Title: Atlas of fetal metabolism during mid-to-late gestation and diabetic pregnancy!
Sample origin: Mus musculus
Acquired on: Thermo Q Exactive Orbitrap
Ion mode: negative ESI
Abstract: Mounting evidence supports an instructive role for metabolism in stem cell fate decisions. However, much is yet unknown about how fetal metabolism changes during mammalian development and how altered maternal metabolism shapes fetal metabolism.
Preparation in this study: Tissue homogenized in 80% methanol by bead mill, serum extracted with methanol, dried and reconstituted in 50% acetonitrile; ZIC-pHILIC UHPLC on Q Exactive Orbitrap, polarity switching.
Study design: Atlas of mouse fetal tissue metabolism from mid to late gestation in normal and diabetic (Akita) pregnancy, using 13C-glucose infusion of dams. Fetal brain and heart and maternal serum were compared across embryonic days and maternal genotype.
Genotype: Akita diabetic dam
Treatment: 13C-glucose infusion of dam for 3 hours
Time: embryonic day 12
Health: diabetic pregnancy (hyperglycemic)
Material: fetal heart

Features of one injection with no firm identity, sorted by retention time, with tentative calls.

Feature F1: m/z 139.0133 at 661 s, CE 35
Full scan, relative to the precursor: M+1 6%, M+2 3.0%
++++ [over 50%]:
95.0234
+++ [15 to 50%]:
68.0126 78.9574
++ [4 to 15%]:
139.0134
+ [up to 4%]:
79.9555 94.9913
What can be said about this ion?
Reads as inorganic or metal-containing ion. A better scan would help confirm this. (p = 0.78)

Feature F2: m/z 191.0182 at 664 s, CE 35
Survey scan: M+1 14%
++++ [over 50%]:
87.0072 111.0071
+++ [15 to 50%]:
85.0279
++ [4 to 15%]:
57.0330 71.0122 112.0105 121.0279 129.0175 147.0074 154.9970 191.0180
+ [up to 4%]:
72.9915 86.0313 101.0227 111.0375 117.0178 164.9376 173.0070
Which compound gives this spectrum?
Ion formula probably C6H7O7-. This ion alone may not settle the call. Much of the strong signal is not assigned to this ion.

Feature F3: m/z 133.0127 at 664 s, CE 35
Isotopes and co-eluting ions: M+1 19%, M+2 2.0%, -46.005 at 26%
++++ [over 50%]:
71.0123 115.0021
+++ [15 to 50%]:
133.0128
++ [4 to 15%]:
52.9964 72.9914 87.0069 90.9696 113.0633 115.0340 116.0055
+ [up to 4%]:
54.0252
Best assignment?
Losses from the precursor: H2O to 115.0021, C2H4O2 to 72.9914. Formula: undetermined. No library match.

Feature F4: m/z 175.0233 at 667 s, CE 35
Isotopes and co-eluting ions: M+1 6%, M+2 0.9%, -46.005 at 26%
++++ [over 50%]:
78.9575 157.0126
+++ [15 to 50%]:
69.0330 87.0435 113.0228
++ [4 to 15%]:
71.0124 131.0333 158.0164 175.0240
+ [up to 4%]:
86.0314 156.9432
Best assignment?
Composition C6H7O6-; not identified further. A better scan would help confirm this. Much of the strong signal is not assigned to this ion.

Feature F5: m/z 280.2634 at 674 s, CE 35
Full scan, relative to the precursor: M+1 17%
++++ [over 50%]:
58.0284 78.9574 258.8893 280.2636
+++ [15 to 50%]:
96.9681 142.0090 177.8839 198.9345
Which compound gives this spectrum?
Ion formula probably C18H34NO-. Much of the strong signal is not assigned to this ion.

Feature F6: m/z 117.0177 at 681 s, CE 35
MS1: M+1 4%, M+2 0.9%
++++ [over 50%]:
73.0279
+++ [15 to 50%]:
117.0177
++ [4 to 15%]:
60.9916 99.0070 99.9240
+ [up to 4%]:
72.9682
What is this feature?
Reads as inorganic or metal-containing ion. A better scan would help confirm this. (p = 0.77)

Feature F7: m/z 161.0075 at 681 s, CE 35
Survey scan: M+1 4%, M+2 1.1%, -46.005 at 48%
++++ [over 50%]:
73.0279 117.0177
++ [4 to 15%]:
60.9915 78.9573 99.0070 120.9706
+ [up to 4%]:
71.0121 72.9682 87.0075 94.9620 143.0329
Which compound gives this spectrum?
Composition C5H5O6-; not identified further. A better scan would help confirm this. Much of the strong signal is not assigned to this ion.

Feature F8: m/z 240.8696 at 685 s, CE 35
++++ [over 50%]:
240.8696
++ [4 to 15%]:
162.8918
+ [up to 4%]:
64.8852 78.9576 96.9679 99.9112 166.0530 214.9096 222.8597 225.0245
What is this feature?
Reads as inorganic or metal-containing ion. (p = 0.80)
